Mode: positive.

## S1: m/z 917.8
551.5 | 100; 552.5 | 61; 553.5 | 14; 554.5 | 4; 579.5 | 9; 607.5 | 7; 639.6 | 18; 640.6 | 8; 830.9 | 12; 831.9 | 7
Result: Ion formula probably C58H102NaO6+. It comes off at 727 s.

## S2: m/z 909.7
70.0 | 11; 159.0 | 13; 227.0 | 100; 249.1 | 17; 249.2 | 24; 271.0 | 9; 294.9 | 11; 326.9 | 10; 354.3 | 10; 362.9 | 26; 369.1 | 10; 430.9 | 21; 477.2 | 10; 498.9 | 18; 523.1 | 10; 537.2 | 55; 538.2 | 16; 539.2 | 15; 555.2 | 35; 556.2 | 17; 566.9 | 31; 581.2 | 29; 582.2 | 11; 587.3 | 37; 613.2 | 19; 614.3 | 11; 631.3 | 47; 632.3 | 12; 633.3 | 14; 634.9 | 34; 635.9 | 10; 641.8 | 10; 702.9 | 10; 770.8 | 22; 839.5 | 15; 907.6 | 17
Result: Ion formula probably C56H102KO6+. Another ion of the same compound would help confirm this. It comes off at 721 s.

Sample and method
Organism or sample type: Cyanobacteria
Acquired on: maXis
Preparation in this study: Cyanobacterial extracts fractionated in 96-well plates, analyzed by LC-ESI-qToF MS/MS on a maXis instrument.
This injection: method: LC-ESI-qToF MS/MS, maXis
Project: Cyanobacteria
